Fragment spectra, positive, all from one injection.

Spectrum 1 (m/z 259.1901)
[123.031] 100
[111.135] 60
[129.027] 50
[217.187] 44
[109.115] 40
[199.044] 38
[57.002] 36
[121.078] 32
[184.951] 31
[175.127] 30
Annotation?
Unknown. It comes off at 2132 s.

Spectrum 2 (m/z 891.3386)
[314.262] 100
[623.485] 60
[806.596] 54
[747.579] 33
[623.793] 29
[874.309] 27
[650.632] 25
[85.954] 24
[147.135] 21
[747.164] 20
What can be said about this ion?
Neutral losses: NH3 to 874.309. It comes off at 2131 s.

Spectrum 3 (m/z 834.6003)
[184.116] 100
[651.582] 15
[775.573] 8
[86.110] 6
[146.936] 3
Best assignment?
Ion formula probably C48H85NO8P+. This scan alone may not settle the call. Some main peaks are unassigned, so the spectrum may be mixed. It comes off at 2131 s.

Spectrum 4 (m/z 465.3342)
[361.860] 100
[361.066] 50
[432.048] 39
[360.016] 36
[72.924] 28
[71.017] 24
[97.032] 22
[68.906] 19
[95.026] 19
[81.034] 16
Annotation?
Ion formula probably C26H50KO4+. Another ion of the same compound would help confirm this. Some main peaks are unassigned, so the spectrum may be mixed. It comes off at 2131 s.

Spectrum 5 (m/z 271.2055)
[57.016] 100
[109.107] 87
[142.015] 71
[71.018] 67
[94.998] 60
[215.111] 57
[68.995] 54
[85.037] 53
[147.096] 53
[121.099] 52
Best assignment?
No confident match or formula. It comes off at 2131 s.

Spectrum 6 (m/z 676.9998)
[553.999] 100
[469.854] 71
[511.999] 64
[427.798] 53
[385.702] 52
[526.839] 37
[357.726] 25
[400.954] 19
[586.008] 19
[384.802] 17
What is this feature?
Reads as inorganic or metal-containing ion. Confidence 0.65. It comes off at 2133 s.

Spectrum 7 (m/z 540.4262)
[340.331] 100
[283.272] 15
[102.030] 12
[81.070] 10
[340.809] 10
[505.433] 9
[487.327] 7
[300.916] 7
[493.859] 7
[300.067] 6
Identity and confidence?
Ion formula probably C31H58NO6+. It comes off at 2131 s.

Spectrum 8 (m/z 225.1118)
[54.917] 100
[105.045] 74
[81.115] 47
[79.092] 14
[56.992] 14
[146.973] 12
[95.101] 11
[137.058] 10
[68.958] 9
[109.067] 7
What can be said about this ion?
Composition C12H17O4+; not identified further. This scan alone may not settle the call. It comes off at 2131 s.

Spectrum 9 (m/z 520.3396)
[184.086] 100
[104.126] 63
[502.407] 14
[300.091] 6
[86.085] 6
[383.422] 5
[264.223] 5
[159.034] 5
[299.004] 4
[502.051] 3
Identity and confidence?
Composition C26H51NO7P+; not identified further. Class: Glycerophospholipids. This scan alone may not settle the call. Confidence 0.98. It comes off at 2133 s.

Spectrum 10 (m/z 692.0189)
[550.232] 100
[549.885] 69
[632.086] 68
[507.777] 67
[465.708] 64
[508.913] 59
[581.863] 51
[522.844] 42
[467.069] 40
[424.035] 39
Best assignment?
Reads as inorganic or metal-containing ion. Confidence 0.65. It comes off at 2132 s.

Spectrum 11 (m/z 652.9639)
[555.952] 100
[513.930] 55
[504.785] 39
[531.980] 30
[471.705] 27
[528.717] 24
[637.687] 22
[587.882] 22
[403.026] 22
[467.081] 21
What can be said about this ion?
Reads as inorganic or metal-containing ion. Confidence 0.65. It comes off at 2129 s.

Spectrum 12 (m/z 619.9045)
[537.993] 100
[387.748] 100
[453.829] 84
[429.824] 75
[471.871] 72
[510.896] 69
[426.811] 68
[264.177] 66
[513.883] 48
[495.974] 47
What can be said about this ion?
Reads as inorganic or metal-containing ion. Confidence 0.65. It comes off at 2132 s.

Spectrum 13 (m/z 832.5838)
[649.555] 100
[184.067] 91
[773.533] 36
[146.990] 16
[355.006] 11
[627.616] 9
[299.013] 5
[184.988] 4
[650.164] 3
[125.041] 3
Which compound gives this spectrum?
Probably PC 40:7, C48H82NO8P, as [M+H]+. Confidence 0.74. It comes off at 2133 s.
Peaks: m/z 649.555 C44H73O3+ (loss of C4H10NO5P) | m/z 773.533 C45H76NO7P+•

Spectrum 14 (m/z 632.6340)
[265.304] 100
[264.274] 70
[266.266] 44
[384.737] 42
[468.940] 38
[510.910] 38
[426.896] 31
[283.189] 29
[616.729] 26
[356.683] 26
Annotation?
Ion formula probably C42H82NO2+. Some main peaks are unassigned, so the spectrum may be mixed. It comes off at 2129 s.

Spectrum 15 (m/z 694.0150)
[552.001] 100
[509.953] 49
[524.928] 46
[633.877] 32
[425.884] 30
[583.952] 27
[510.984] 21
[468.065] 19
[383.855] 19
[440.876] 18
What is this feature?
Reads as inorganic or metal-containing ion. Confidence 0.65. It comes off at 2130 s.

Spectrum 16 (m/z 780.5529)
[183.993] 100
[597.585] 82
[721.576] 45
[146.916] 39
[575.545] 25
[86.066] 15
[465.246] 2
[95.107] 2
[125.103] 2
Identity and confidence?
Ion formula probably C44H79NO8P+. It comes off at 2132 s.

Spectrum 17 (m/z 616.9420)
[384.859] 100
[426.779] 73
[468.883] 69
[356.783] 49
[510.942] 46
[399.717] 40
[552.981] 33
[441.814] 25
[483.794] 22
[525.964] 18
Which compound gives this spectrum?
Reads as inorganic or metal-containing ion. Confidence 0.65. It comes off at 2131 s.

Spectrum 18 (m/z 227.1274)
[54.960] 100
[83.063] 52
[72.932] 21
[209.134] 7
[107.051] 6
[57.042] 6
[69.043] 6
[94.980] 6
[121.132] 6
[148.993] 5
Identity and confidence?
Ion formula probably C12H19O4+. This scan alone may not settle the call. Some main peaks are unassigned, so the spectrum may be mixed. It comes off at 2131 s.

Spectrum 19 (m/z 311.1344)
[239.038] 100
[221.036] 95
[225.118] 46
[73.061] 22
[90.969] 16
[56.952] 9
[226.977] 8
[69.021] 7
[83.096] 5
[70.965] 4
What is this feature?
Reads as siloxane background ion. This scan alone may not settle the call. Confidence 0.93. It comes off at 2130 s.

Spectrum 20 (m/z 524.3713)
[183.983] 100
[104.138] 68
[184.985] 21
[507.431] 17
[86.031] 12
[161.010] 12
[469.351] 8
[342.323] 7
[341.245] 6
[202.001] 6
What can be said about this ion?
Ion formula probably C26H55NO7P+. This scan alone may not settle the call. Some main peaks are unassigned, so the spectrum may be mixed. It comes off at 2130 s.

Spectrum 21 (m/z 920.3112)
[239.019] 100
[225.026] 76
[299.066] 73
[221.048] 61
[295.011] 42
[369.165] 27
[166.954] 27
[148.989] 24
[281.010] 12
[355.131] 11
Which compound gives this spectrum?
Reads as siloxane background ion. This scan alone may not settle the call. Confidence 0.93. It comes off at 2132 s.

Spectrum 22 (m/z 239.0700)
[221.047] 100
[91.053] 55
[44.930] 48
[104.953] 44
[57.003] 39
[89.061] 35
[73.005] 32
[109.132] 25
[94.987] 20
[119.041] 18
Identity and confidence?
No confident match or formula. It comes off at 2129 s.

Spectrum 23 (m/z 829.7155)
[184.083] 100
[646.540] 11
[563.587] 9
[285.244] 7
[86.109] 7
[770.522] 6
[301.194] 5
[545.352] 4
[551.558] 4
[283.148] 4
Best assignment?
Tentatively the lipid SM 43:1;O2 (C48H97N2O6P, [M+H]+). Confidence 0.57. It comes off at 2132 s.
Peaks: m/z 184.083 C8H12N2O3+• | m/z 301.194 C23H25+ | m/z 563.587 C37H75N2O+

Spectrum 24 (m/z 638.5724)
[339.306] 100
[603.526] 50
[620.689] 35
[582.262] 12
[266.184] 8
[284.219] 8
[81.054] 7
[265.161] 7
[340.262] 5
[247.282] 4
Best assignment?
Ion formula probably C39H76NO5+. It comes off at 2130 s.

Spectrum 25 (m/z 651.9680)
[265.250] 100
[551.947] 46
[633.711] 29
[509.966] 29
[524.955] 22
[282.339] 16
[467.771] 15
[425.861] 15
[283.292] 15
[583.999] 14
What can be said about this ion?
Reads as inorganic or metal-containing ion. Confidence 0.65. It comes off at 2130 s.

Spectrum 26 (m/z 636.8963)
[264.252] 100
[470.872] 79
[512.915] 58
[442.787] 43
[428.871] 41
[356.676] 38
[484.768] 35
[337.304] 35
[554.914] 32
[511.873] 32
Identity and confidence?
Reads as inorganic or metal-containing ion. Confidence 0.65. It comes off at 2130 s.

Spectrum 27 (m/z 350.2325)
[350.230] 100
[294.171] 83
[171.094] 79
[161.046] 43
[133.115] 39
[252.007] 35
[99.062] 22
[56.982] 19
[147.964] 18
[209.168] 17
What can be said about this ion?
Ion formula probably C20H32NO4+. This scan alone may not settle the call. Some main peaks are unassigned, so the spectrum may be mixed. It comes off at 2129 s.

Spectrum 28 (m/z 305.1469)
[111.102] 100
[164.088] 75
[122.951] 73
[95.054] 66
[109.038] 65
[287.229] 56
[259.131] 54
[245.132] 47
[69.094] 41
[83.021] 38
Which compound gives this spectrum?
Ion formula probably C14H22N2NaO4+. Another ion of the same compound would help confirm this. It comes off at 2130 s.

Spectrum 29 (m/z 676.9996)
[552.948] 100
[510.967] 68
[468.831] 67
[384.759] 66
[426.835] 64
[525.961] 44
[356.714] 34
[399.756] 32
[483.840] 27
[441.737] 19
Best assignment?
Reads as inorganic or metal-containing ion. Confidence 0.65. It comes off at 2131 s.

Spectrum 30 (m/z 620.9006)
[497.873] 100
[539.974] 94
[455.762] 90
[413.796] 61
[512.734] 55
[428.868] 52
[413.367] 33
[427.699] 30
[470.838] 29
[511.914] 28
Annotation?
Reads as inorganic or metal-containing ion. Confidence 0.65. It comes off at 2130 s.

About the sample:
Organism: Homo sapiens
Mass spectrometer: Orbitrap Eclipse
Run details: material: plasma (NIST SRM 1950 reference material); method: MS/MS in quadrupole linear ion trap
Dataset: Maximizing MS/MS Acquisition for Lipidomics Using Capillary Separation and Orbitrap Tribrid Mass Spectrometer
Tags: lipidomics, nanoLC, tribrid instrument
